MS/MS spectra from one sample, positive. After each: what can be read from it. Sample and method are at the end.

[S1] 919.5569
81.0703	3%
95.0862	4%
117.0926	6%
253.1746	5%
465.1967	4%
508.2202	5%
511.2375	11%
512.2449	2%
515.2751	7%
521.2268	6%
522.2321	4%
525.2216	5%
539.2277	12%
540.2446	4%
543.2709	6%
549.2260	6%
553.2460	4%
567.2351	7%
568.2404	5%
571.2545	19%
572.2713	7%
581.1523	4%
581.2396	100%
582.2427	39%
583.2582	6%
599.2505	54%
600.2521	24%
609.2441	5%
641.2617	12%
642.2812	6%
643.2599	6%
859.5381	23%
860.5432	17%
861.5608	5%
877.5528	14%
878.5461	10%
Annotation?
Ion C55H75N4O8+, likely [M+H]+ of C55H74N4O8; structure open. This scan alone may not settle the call. Confidence 0.71. tR 365 s.
Peak formulas, by exact mass: 253.1746 C10H25N2O5+; 511.2375 C35H31N2O2+; 515.2751 C28H39N2O7+; 521.2268 C29H33N2O7+; 525.2216 C28H33N2O8+; 539.2277 C31H31N4O5+; 543.2709 C29H39N2O8+; 567.2351 C35H35O7+; 571.2545 C32H35N4O6+; 581.2396 C33H33N4O6+; 583.2582 C33H35N4O6+; 599.2505 C33H35N4O7+; 641.2617 C35H37N4O8+; 642.2812 C36H40N3O8+; 859.5381 C53H71N4O6+ loss of C2H4O2; 877.5528 C53H73N4O7+ loss of C2H2O; 878.5461 C54H74N2O8+•

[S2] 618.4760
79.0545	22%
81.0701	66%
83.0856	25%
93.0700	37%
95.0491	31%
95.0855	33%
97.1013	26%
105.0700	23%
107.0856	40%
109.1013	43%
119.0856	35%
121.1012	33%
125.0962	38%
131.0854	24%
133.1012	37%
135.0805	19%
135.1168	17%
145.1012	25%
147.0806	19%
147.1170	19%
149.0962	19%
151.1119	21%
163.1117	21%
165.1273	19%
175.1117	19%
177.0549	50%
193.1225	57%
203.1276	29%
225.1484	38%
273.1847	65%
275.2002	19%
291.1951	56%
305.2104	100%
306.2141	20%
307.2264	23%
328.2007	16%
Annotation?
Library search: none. Ranked ion formulas (unconfirmed): C37H64NO6+ (score 0.16, explains 100%); C34H68NO6S+ (score 0.14, explains 100%). Small ions: 147.1170 C11H15+, 145.1012 C11H13+, 135.1168 C10H15+, 131.0854 C10H11+, 119.0856 C9H11+, 109.1013 C8H13+, 107.0856 C8H11+, 105.0700 C8H9+, 97.1013 C7H13+, 95.0855 C7H11+, 93.0700 C7H9+, 83.0856 C6H11+, 81.0701 C6H9+, 79.0545 C6H7+. tR 367 s.

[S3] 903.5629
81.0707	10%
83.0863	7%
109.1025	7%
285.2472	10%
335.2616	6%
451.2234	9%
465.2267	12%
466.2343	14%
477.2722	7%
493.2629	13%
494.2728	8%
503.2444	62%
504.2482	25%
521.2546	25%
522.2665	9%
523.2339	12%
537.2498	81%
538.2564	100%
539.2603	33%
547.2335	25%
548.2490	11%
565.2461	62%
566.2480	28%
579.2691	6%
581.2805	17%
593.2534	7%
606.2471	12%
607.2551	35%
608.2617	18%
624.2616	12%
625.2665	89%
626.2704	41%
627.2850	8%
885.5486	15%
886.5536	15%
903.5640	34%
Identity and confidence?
Ion formula probably C55H75N4O7+. This spectrum alone may not be enough to confirm it. Confidence 0.51. tR 368 s.
Peak formulas, by exact mass: 81.0707 C6H9+; 83.0863 C6H11+; 451.2234 C26H31N2O5+; 466.2343 C26H32N3O5+; 523.2339 C31H31N4O4+; 537.2498 C32H33N4O4+; 547.2335 C33H31N4O4+; 548.2490 C31H36N2O7+•; 565.2461 C33H33N4O5+; 581.2805 C36H39NO6+•; 593.2534 C37H37O7+; 606.2471 C37H36NO7+; 607.2551 C35H35N4O6+; 608.2617 C37H38NO7+; 624.2616 C35H36N4O7+•; 625.2665 C35H37N4O7+; 627.2850 C35H39N4O7+; 885.5486 C55H73N4O6+ loss of H2O; 903.5640 C55H75N4O7+ precursor
Structure candidates for C55H74N4O7 [M+H]+, most likely first: C=Cc1c(C)c2cc3nc(c4c5nc(cc6[nH]c(cc1[nH]2)c(C)c6CC)C(C)=C5C(=O)OC4(O)C(=O)OC)C(CCC(=O)OCC=C(C)CCCC(C)CCCC(C)CCCC(C)C)C3C: 11%; C=Cc1c(C)c2cc3nc(c4c5[nH]c(cc6nc(cc1[nH]2)C(CO)=C6CC)c(C)c5C(=O)C4(O)C(=O)OC)C(CCC(=O)OCC=C(C)CCCC(C)CCCC(C)CCCC(C)C)C3C (in silico): 3%; none of these: 86%

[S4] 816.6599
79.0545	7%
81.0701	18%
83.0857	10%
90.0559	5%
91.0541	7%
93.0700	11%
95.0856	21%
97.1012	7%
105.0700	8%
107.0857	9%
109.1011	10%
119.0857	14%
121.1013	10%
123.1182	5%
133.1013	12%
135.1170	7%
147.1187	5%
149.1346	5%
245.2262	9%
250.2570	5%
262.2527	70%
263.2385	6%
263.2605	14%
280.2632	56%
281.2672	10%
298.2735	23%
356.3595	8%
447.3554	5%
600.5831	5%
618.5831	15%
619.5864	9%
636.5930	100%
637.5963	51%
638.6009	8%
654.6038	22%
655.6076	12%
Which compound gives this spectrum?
Ion C46H90NO10+, likely [M+H]+ of C46H89NO10; structure open. Confidence 0.85. tR 369 s.
Peak formulas, by exact mass: 79.0545 C6H7+; 81.0701 C6H9+; 83.0857 C6H11+; 90.0559 C3H8NO2+; 91.0541 C7H7+; 93.0700 C7H9+; 95.0856 C7H11+; 97.1012 C7H13+; 105.0700 C8H9+; 107.0857 C8H11+; 109.1011 C8H13+; 119.0857 C9H11+; 135.1170 C10H15+; 245.2262 C18H29+; 262.2527 C18H32N+; 263.2385 C18H31O+; 280.2632 C18H34NO+; 298.2735 C18H36NO2+; 618.5831 C40H76NO3+; 636.5930 C40H78NO4+; 654.6038 C40H80NO5+

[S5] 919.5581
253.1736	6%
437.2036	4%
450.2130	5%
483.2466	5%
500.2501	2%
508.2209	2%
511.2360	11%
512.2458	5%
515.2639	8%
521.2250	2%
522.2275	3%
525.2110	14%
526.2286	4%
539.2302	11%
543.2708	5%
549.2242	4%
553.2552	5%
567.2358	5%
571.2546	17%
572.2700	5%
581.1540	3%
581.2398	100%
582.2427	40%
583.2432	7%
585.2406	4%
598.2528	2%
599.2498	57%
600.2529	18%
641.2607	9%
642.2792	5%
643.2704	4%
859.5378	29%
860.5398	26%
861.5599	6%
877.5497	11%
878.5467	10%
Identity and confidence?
Ion formula probably C55H75N4O8+. This scan alone may not settle the call. Confidence 0.71. tR 371 s.
Peak formulas, by exact mass: 450.2130 C23H32NO8+; 539.2302 C31H31N4O5+; 543.2708 C29H39N2O8+; 553.2552 C30H37N2O8+; 567.2358 C35H35O7+; 571.2546 C32H35N4O6+; 581.2398 C33H33N4O6+; 599.2498 C33H35N4O7+; 641.2607 C35H37N4O8+; 642.2792 C36H40N3O8+; 859.5378 C53H71N4O6+ loss of C2H4O2; 860.5398 C53H72N4O6+•; 877.5497 C53H73N4O7+ loss of C2H2O

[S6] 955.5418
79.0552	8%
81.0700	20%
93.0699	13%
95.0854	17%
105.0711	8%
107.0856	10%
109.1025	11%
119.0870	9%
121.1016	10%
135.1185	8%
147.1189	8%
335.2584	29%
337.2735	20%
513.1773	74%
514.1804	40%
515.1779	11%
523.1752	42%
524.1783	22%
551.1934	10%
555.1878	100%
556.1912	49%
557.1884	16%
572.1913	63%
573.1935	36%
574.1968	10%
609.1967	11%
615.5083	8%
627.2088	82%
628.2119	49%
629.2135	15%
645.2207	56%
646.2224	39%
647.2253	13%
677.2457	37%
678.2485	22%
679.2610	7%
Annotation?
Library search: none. No formula scored well. Small ions: 107.0856 C8H11+, 95.0854 C7H11+, 93.0699 C7H9+, 81.0700 C6H9+, 79.0552 C6H7+. tR 373 s.

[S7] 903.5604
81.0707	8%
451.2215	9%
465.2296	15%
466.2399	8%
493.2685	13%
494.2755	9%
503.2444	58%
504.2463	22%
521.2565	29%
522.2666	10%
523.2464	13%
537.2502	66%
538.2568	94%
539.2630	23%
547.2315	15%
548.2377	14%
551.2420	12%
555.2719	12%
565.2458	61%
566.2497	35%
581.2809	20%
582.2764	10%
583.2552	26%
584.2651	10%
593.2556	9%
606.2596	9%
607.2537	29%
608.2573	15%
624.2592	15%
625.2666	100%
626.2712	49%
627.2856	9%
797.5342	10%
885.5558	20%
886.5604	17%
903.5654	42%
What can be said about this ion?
Ion formula probably C55H75N4O7+. This scan alone may not settle the call. Confidence 0.62. tR 374 s.
Peak formulas, by exact mass: 81.0707 C6H9+; 537.2502 C32H33N4O4+; 548.2377 C30H34N3O7+; 551.2420 C35H35O6+; 555.2719 C35H39O6+; 565.2458 C33H33N4O5+; 566.2497 C33H34N4O5+•; 581.2809 C36H39NO6+•; 583.2552 C33H35N4O6+; 584.2651 C35H38NO7+; 593.2556 C37H37O7+; 606.2596 C36H36N3O6+; 607.2537 C35H35N4O6+; 624.2592 C35H36N4O7+•; 625.2666 C35H37N4O7+; 885.5558 C55H73N4O6+ loss of H2O; 886.5604 C55H74N4O6+•; 903.5654 C55H75N4O7+ precursor

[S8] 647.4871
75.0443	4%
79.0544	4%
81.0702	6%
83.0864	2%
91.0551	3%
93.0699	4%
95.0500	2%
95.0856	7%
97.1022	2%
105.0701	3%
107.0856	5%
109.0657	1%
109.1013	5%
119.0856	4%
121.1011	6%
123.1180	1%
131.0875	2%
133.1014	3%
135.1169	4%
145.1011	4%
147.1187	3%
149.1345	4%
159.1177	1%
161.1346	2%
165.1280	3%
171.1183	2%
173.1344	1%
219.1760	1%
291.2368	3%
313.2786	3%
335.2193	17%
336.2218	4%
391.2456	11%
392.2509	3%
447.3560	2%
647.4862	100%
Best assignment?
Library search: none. No formula scored well. Small ions: 165.1280 C11H17O+, 159.1177 C12H15+, 145.1011 C11H13+, 135.1169 C10H15+, 119.0856 C9H11+, 109.1013 C8H13+, 109.0657 C7H9O+, 107.0856 C8H11+, 105.0701 C8H9+, 97.1022 C7H13+, 95.0856 C7H11+, 95.0500 C6H7O+, 93.0699 C7H9+, 91.0551 C7H7+, 83.0864 C6H11+, 81.0702 C6H9+, 79.0544 C6H7+, 75.0443 C3H7O2+. tR 374 s.

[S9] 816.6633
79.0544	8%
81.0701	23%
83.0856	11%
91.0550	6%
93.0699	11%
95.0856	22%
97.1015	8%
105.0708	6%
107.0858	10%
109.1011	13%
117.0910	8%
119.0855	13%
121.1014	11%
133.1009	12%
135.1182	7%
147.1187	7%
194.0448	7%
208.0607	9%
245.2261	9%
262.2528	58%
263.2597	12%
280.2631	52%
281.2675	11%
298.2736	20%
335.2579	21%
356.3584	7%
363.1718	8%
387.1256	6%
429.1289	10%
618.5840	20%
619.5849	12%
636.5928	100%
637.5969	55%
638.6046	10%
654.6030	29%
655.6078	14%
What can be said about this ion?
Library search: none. No formula scored well. Small ions: 119.0855 C9H11+, 109.1011 C8H13+, 107.0858 C8H11+, 105.0708 C8H9+, 97.1015 C7H13+, 95.0856 C7H11+, 93.0699 C7H9+, 91.0550 C7H7+, 83.0856 C6H11+, 81.0701 C6H9+, 79.0544 C6H7+. tR 375 s.

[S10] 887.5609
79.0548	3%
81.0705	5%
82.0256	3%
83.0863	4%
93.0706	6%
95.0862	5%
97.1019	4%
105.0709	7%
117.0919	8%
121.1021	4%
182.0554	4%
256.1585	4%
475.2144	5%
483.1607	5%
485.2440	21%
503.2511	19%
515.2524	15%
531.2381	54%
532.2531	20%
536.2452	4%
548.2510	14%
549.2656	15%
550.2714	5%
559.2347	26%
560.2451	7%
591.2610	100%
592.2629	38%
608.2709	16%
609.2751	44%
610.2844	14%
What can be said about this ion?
Ion formula probably C55H73N4O6+. The selected precursor is its M+2 isotope peak. Confidence 0.51. tR 375 s.

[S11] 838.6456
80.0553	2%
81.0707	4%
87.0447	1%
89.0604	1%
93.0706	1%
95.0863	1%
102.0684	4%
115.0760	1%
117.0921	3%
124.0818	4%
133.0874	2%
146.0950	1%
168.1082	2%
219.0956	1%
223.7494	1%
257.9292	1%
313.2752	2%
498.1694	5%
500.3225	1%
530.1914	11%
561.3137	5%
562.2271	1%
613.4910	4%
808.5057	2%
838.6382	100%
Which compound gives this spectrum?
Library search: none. No formula scored well. Small ions: 115.0760 C6H11O2+, 95.0863 C7H11+, 93.0706 C7H9+, 89.0604 C4H9O2+, 87.0447 C4H7O2+, 81.0707 C6H9+. tR 378 s.

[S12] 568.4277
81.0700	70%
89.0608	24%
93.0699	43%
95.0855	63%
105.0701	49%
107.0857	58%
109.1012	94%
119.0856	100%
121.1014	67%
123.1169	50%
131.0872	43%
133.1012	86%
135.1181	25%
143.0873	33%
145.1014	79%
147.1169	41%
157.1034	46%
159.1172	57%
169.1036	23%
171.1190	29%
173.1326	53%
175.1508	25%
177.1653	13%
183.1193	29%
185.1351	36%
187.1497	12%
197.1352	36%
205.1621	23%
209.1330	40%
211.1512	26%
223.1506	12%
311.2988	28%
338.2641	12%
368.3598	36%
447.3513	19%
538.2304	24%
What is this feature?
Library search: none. No formula scored well. Small ions: 173.1326 C13H17+, 159.1172 C12H15+, 147.1169 C11H15+, 145.1014 C11H13+, 123.1169 C9H15+, 119.0856 C9H11+, 109.1012 C8H13+, 107.0857 C8H11+, 105.0701 C8H9+, 95.0855 C7H11+, 93.0699 C7H9+, 81.0700 C6H9+. tR 379 s.

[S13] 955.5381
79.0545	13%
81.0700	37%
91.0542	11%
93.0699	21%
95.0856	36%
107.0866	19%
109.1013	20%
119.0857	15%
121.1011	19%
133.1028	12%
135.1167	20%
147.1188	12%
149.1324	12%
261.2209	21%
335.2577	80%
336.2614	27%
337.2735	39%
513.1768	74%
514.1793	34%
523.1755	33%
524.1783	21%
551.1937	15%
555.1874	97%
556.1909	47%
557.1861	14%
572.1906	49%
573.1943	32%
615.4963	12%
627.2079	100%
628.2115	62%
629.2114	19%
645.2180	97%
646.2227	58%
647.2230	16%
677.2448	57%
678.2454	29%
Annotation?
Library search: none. No formula scored well. Small ions: 149.1324 C11H17+, 135.1167 C10H15+, 119.0857 C9H11+, 109.1013 C8H13+, 95.0856 C7H11+, 93.0699 C7H9+, 91.0542 C7H7+, 81.0700 C6H9+, 79.0545 C6H7+. tR 380 s.

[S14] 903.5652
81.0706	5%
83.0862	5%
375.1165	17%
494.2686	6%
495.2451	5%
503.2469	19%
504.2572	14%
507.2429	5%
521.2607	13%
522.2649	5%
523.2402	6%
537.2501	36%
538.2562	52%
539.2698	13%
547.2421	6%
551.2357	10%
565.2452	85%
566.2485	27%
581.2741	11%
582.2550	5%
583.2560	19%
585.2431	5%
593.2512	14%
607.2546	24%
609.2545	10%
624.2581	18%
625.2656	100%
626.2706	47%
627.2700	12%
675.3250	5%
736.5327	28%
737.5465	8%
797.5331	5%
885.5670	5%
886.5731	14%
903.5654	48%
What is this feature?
Ion formula probably C55H75N4O7+. This scan alone may not settle the call. Confidence 0.72. tR 380 s.
Peak formulas, by exact mass: 81.0706 C6H9+; 83.0862 C6H11+; 494.2686 C33H36NO3+; 495.2451 C35H31N2O+; 503.2469 C32H31N4O2+; 504.2572 C25H36N4O7+•; 537.2501 C32H33N4O4+; 539.2698 C37H35N2O2+; 547.2421 C31H35N2O7+; 565.2452 C33H33N4O5+; 581.2741 C34H37N4O5+; 583.2560 C33H35N4O6+; 593.2512 C37H37O7+; 607.2546 C35H35N4O6+; 624.2581 C35H36N4O7+•; 625.2656 C35H37N4O7+; 903.5654 C55H75N4O7+ precursor

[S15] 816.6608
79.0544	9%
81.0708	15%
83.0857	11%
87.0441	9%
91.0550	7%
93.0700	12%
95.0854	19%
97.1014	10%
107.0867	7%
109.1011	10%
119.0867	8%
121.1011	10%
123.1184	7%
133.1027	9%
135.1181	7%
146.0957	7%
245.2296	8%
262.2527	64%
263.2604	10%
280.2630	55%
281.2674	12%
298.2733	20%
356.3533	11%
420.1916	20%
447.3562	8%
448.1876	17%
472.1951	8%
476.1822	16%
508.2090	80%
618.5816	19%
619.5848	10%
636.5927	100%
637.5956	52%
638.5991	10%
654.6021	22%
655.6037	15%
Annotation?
Tentatively the lipid HexCer 40:1;O4 (C46H89NO10, [M+H]+). This scan alone may not settle the call. Confidence 0.59. tR 381 s.
Peak formulas, by exact mass: 79.0544 C6H7+; 81.0708 C6H9+; 83.0857 C6H11+; 87.0441 C4H7O2+; 91.0550 C7H7+; 93.0700 C7H9+; 95.0854 C7H11+; 97.1014 C7H13+; 109.1011 C8H13+; 146.0957 C10H12N+; 262.2527 C18H32N+; 280.2630 C18H34NO+; 298.2733 C18H36NO2+; 356.3533 C22H46NO2+; 618.5816 C40H76NO3+; 619.5848 C44H75O+; 636.5927 C40H78NO4+; 637.5956 C44H77O2+; 654.6021 C40H80NO5+; 655.6037 C44H79O3+

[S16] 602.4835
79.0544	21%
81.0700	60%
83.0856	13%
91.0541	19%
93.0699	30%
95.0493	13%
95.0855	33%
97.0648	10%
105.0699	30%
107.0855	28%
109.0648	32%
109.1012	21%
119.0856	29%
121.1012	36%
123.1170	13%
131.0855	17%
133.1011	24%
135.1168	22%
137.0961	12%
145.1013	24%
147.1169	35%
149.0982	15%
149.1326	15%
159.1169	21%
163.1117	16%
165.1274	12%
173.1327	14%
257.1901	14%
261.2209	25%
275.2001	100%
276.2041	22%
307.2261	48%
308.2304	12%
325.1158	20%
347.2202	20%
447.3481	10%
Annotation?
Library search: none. No formula scored well. Small ions: 173.1327 C13H17+, 159.1169 C12H15+, 149.1326 C11H17+, 147.1169 C11H15+, 145.1013 C11H13+, 135.1168 C10H15+, 131.0855 C10H11+, 123.1170 C9H15+, 119.0856 C9H11+, 109.1012 C8H13+, 107.0855 C8H11+, 105.0699 C8H9+, 95.0855 C7H11+, 93.0699 C7H9+, 91.0541 C7H7+, 83.0856 C6H11+, 81.0700 C6H9+, 79.0544 C6H7+. Possible markers: 91.0541 (benzyl or tropylium). tR 381 s.

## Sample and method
Source: Zea mays with Bacillus subtilis
MS platform: Q-Exactive
Preparation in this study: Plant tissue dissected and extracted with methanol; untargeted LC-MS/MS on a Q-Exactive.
Extract: methanol
Material: corn plant tissue
Treatment: Bacillus subtilis inoculation
Study: Corn-Bacillus Interaction V
